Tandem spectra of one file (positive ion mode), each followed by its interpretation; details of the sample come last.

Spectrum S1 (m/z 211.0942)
peak(95.0789, 84) peak(105.0339, 262) [C7H5O+ benzoyl] peak(106.0401, 95) peak(149.0263, 93) peak(149.0597, 999) [C9H9O2+ (piece *CCOC(=O)c1ccccc1)] peak(150.0667, 171)
peak(165.0507, 109) peak(167.0171, 60) peak(175.0265, 73) peak(177.1641, 68) peak(188.0284, 50) peak(195.0936, 90)
peak(195.1229, 81) peak(211.0938, 275)
Call: [M+H]+ of C11H14O4, probably 2-(2-Hydroxyethoxy)ethyl benzoate, O=C(OCCOCCO)c1ccccc1. A better scan would help confirm this. (p = 0.76). RT = 0.8 min.
Candidates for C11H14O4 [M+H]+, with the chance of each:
  2-(2-Hydroxyethoxy)ethyl benzoate, O=C(OCCOCCO)c1ccccc1 76%
  something else 24%

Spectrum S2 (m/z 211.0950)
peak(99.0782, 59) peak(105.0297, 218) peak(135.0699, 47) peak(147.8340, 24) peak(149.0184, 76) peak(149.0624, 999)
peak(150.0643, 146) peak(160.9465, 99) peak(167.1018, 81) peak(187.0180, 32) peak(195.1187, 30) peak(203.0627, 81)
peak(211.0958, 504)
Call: Ion formula C11H15O4+; adduct and structure open. A better scan would help confirm this. Some main peaks are unassigned, so the spectrum may be mixed. RT = 0.9 min

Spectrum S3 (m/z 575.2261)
peak(261.0695, 76) peak(261.1053, 447) peak(262.0996, 70) peak(290.1418, 55) peak(321.0340, 45) [C16H10NaO6+] peak(337.1077, 999)
peak(338.0764, 49) peak(338.1086, 265) peak(365.0681, 84) [C20H13O7+] peak(365.1322, 810) [C20H22NaO5+] peak(366.1030, 67) peak(366.1359, 134)
peak(500.0155, 49) peak(542.1384, 54)
Call: Ion C31H36NaO9+, likely [M+Na]+ of C31H36O9; structure open. A better scan would help confirm this. (p = 0.73). RT = 0.9 min

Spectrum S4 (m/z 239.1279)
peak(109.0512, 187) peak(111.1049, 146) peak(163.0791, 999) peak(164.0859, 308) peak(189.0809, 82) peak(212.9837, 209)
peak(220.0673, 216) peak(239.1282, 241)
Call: Ion formula probably C13H19O4+. A better scan would help confirm this. Some main peaks are unassigned, so the spectrum may be mixed. RT = 0.9 min

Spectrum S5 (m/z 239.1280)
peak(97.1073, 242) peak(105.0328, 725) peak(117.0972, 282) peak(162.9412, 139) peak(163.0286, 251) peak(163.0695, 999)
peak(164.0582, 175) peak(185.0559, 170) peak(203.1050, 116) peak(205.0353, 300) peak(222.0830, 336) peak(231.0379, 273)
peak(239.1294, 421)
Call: Ion formula C13H19O4+; adduct and structure open. A better scan would help confirm this. RT = 0.9 min

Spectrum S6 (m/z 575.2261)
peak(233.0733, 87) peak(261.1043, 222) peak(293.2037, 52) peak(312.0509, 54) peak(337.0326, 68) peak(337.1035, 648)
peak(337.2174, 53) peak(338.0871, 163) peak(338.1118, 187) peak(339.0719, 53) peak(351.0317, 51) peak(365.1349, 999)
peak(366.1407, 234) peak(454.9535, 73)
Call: Ion C31H36NaO9+, likely [M+Na]+ of C31H36O9; structure open. A better scan would help confirm this. (p = 0.72). RT = 0.9 min

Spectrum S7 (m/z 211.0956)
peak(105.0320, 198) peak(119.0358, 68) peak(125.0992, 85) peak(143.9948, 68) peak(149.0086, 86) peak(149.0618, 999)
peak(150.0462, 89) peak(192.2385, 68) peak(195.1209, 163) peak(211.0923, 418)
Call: Ion formula C11H15O4+; adduct and structure open. A better scan would help confirm this. Some main peaks are unassigned, so the spectrum may be mixed. RT = 0.9 min

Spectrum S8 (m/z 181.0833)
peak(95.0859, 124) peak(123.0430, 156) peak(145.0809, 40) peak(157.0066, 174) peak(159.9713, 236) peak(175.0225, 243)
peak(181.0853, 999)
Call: Ion formula probably C10H13O3+. A better scan would help confirm this. RT = 1.0 min

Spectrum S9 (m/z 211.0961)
peak(105.0338, 540) [C7H5O+ benzoyl] peak(106.0355, 112) peak(120.0764, 38) peak(131.0990, 35) peak(149.0166, 114) peak(149.0580, 999) [C9H9O2+ (piece *CCOC(=O)c1ccccc1)]
peak(149.9368, 35) peak(150.0671, 127) peak(150.1093, 26) peak(166.0260, 95) peak(166.1590, 28) peak(184.0914, 92)
peak(195.0437, 41) peak(211.0960, 171) [precursor]
Call: [M+H]+ of C11H14O4, probably 2-(2-Hydroxyethoxy)ethyl benzoate, O=C(OCCOCCO)c1ccccc1. Class: Benzene and substituted derivatives. (p = 0.74). RT = 1.0 min.
Candidates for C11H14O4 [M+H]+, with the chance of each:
  2-(2-Hydroxyethoxy)ethyl benzoate, O=C(OCCOCCO)c1ccccc1 74%
  something else 26%

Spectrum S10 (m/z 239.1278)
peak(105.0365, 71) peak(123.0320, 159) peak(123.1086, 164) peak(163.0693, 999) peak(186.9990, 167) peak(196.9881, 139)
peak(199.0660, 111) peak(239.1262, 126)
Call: Ion formula C13H19O4+; adduct and structure open. A better scan would help confirm this. Some main peaks are unassigned, so the spectrum may be mixed. RT = 1.0 min

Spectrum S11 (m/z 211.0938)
peak(105.0332, 290) [C7H5O+ benzoyl] peak(106.0366, 74) peak(109.0714, 58) peak(127.0790, 50) peak(149.0220, 65) [C8H5O3+ (C3H10O lost)] peak(149.0582, 999) [C9H9O2+ (piece *CCOC(=O)c1ccccc1)]
peak(151.1438, 48) peak(163.1143, 48) peak(167.0697, 48) [C9H11O3+ (C2H4O lost)] peak(189.1206, 62) peak(192.9587, 49) peak(195.0993, 116)
peak(205.0433, 63) peak(211.0943, 549) [precursor]
Call: [M+H]+ of C11H14O4, probably 2-(2-Hydroxyethoxy)ethyl benzoate, O=C(OCCOCCO)c1ccccc1. Class: Benzene and substituted derivatives. A better scan would help confirm this. (p = 0.71). RT = 1.0 min.
Candidates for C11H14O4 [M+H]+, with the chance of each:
  2-(2-Hydroxyethoxy)ethyl benzoate, O=C(OCCOCCO)c1ccccc1 71%
  something else 29%

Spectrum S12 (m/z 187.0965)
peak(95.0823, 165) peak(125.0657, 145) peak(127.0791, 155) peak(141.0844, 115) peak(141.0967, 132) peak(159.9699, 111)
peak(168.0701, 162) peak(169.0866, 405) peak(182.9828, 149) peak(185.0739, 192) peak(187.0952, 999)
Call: Ion formula probably C9H15O4+. A better scan would help confirm this. RT = 1.0 min

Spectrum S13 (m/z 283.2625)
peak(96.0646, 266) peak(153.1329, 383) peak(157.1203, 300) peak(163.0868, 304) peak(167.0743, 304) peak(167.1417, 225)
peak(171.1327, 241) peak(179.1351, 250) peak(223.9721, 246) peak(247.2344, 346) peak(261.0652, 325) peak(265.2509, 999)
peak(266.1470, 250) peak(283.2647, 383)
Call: Ion formula probably C18H35O2+. Some main peaks are unassigned, so the spectrum may be mixed. RT = 1.1 min

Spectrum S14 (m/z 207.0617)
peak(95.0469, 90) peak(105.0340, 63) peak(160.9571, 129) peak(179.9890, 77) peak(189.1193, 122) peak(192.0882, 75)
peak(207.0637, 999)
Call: Ion formula probably C9H12NaO4+. A better scan would help confirm this. RT = 1.1 min

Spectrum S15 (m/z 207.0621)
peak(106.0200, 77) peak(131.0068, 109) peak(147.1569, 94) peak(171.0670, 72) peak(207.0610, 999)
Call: Ion formula probably C9H12NaO4+. A better scan would help confirm this. RT = 1.1 min

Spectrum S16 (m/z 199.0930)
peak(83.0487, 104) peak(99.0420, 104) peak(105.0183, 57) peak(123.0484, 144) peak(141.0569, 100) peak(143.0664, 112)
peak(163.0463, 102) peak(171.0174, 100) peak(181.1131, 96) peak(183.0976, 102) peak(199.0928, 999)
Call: Ion formula C8H16NaO4+; adduct and structure open. Another ion of the same compound would help confirm this. RT = 1.1 min

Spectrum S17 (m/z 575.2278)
peak(105.0248, 51) peak(159.0660, 60) [C7H11O4+] peak(215.0725, 47) [C13H11O3+] peak(243.0813, 50) [C18H11O+] peak(261.0434, 61) peak(261.1142, 273) [C15H17O4+]
peak(262.1140, 102) peak(337.0015, 109) peak(337.0466, 190) peak(337.1042, 841) peak(338.1072, 197) peak(365.0824, 189) [C15H18NaO9+]
peak(365.1364, 999) peak(366.1422, 193)
Call: Ion C31H36NaO9+, likely [M+Na]+ of C31H36O9; structure open. A better scan would help confirm this. (p = 0.74). RT = 1.1 min

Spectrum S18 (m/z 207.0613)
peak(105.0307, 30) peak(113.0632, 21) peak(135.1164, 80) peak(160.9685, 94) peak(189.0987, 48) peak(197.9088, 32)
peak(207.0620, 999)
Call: Ion formula probably C9H12NaO4+. A better scan would help confirm this. RT = 1.1 min

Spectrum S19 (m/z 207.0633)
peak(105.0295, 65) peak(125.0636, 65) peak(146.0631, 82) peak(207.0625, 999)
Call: Ion formula probably C9H12NaO4+. A better scan would help confirm this. RT = 1.1 min

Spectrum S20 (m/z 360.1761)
peak(105.0329, 154) [C7H5O+] peak(151.0742, 81) [C9H11O2+] peak(163.0181, 65) peak(163.0756, 999) [C10H11O2+ (C10H15NO3 lost)] peak(164.0740, 84) peak(189.0478, 102)
peak(221.1206, 62) peak(233.0827, 162) [C13H13O4+ (C7H13NO lost)] peak(290.1019, 78) [C15H16NO5+ (C5H10 lost)] peak(291.1198, 104) [C16H19O5+ (C4H7N lost)] peak(303.2308, 58) peak(339.1944, 52)
peak(341.0650, 68) peak(358.0729, 60)
Call: [M+NH4]+ of C20H22O5; a weak lead is Di(propylene glycol) dibenzoate, CC(COCC(C)OC(=O)c1ccccc1)OC(=O)c1ccccc1 or something close to it. (p = 0.52). RT = 1.2 min.
Candidates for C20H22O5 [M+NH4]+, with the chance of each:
  Di(propylene glycol) dibenzoate, CC(COCC(C)OC(=O)c1ccccc1)OC(=O)c1ccccc1 47%
  something else 53%

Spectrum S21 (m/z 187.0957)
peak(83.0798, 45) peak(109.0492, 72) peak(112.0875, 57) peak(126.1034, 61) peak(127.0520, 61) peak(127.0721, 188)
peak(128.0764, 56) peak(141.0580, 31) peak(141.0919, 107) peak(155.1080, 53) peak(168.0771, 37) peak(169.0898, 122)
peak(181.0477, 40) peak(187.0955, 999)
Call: Ion formula probably C9H15O4+. A better scan would help confirm this. RT = 1.2 min

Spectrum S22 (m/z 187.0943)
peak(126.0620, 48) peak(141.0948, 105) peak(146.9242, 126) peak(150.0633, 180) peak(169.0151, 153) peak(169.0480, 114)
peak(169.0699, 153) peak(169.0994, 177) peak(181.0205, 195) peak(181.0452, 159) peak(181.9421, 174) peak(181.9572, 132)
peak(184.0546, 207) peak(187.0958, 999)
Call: Ion formula probably C9H15O4+. A better scan would help confirm this. Some main peaks are unassigned, so the spectrum may be mixed. RT = 1.2 min

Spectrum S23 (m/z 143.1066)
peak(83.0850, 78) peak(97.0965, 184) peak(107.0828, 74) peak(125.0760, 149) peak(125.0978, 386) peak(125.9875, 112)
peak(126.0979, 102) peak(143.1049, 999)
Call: Neutral losses: C2H4O2 to 83.0850. By mass alone: 125.0978 C8H13O+, 83.0850 C6H11+. RT = 1.3 min

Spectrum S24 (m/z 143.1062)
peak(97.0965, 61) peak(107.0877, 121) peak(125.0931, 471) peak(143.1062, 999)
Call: Ion formula probably C8H15O2+. A better scan would help confirm this. RT = 1.3 min

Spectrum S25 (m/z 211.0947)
peak(105.0349, 397) [C7H5O+ benzoyl] peak(106.0315, 90) peak(111.1215, 73) peak(113.1378, 84) peak(125.0285, 97) peak(149.0589, 999) [C9H9O2+ (piece *CCOC(=O)c1ccccc1)]
peak(149.1586, 21) peak(150.0445, 98) peak(150.0619, 82) peak(165.0588, 58) peak(171.1315, 52) peak(193.0445, 44)
peak(205.0311, 38) peak(209.0394, 60)
Call: [M+H]+ of C11H14O4, probably 2-(2-Hydroxyethoxy)ethyl benzoate, O=C(OCCOCCO)c1ccccc1. Class: Benzene and substituted derivatives. A better scan would help confirm this. (p = 0.75). RT = 1.3 min.
Candidates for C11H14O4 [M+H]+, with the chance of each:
  2-(2-Hydroxyethoxy)ethyl benzoate, O=C(OCCOCCO)c1ccccc1 75%
  something else 25%

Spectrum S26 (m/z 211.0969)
peak(105.0169, 120) [C3H5O4+ (C8H10 lost)] peak(105.0330, 244) [C7H5O+ benzoyl] peak(106.0366, 51) peak(109.0921, 91) peak(115.9989, 52) peak(133.0868, 49)
peak(149.0080, 41) peak(149.0582, 999) [C9H9O2+ (piece *CCOC(=O)c1ccccc1)] peak(149.0948, 55) [C10H13O+ (CH2O3 lost)] peak(150.0594, 80) peak(153.8329, 44) peak(211.0987, 195) [precursor]
Call: [M+H]+ of C11H14O4, probably 2-(2-Hydroxyethoxy)ethyl benzoate, O=C(OCCOCCO)c1ccccc1. Class: Benzene and substituted derivatives. (p = 0.73). RT = 1.3 min.
Candidates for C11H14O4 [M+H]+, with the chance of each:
  2-(2-Hydroxyethoxy)ethyl benzoate, O=C(OCCOCCO)c1ccccc1 73%
  something else 27%

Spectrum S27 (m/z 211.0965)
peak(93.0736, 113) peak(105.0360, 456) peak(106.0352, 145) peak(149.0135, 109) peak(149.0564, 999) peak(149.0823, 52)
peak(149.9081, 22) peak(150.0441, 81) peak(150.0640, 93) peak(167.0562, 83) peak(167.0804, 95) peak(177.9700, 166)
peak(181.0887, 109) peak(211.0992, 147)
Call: Ion formula C11H15O4+; adduct and structure open. A better scan would help confirm this. Some main peaks are unassigned, so the spectrum may be mixed. RT = 1.3 min

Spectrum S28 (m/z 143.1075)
peak(91.0545, 93) [C7H7+ (CH8O2 lost)] peak(96.8939, 75) peak(107.0776, 75) peak(125.0954, 255) [C8H13O+ (H2O lost)] peak(132.9747, 75) peak(143.1067, 999) [precursor]
Call: Ion formula probably C8H15O2+. (p = 0.68). RT = 1.5 min.
Candidates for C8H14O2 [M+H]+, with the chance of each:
  CCCC1CCCC(=O)O1 25%
  4-oxo-2-propan-2-ylpentanal, CC(=O)CC(C=O)C(C)C 4%
  something else 71%

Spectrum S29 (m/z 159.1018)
peak(123.0844, 48) peak(141.0418, 302) peak(141.0899, 999) [C8H13O2+ (H2O lost)] peak(142.0865, 216)
Call: Ion C8H15O3+, likely [M+H]+ of C8H14O3; structure open. (p = 0.88). RT = 1.5 min

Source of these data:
Organism or sample type: Homo sapiens
Mass spectrometer: maXis
Study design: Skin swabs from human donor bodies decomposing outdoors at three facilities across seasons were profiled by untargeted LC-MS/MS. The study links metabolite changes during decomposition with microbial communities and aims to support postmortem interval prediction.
Extract: 80% methanol
Treatment: decomposition of donor body outdoors
Method: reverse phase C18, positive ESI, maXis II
Clinical group: deceased
Material: skin swab
Project: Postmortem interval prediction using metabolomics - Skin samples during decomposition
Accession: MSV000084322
